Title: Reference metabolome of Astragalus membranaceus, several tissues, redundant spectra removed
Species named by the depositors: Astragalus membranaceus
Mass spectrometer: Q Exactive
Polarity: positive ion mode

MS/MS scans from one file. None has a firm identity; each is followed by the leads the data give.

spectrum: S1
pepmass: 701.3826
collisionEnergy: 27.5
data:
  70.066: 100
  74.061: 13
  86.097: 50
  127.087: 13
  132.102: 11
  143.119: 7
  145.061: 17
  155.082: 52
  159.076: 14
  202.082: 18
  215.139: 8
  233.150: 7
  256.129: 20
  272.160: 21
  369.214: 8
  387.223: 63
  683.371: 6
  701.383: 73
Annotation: Fragments with one fitting formula: 159.076 C6H11N2O3+, 155.082 C7H11N2O2+, 145.061 C5H9N2O3+, 143.119 C7H15N2O+, 132.102 C6H14NO2+, 127.087 C6H11N2O+, 86.097 C5H12N+. Formula: undetermined. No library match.

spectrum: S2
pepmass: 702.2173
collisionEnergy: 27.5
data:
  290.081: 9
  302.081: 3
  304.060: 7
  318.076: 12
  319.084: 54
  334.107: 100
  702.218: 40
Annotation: Best ion formula, uncertain: C37H36NO13+. Estimated probability 0.61.
Peaks: m/z 702.218 C37H36NO13+ precursor; m/z 334.107 C20H16NO4+; m/z 319.084 C19H13NO4+•; m/z 318.076 C19H12NO4+; m/z 304.060 C18H10NO4+; m/z 290.081 C18H12NO3+

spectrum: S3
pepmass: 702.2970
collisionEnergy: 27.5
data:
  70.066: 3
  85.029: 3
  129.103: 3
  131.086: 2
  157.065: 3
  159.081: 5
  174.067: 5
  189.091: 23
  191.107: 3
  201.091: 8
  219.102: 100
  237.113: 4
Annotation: Tentatively COc1cc(C2c3cc(O)c(OC)cc3CC(CO)C2COC2OC(CO)C(O)C(O)C2OC2OC(CO)C(O)C(O)C2O)ccc1O or a related isomer (C32H44O16, [M+NH4]+). Likely class: Lignan glycosides. Estimated probability 0.53.
Chance of each structure for C32H44O16 [M+NH4]+: COc1cc(C2c3cc(O)c(OC)cc3CC(CO)C2COC2OC(CO)C(O)C(O)C2OC2OC(CO)C(O)C(O)C2O)ccc1O: 13%; Clemastanin B, COc1cc(CC2COC(c3ccc(OC4OC(CO)C(O)C(O)C4O)c(OC)c3)C2CO)ccc1OC1OC(CO)C(O)C(O)C1O: 8%; none of these: 79%
Peaks: m/z 219.102 C13H15O3+; m/z 201.091 C13H13O2+; m/z 189.091 C12H13O2+; m/z 159.081 C11H11O+
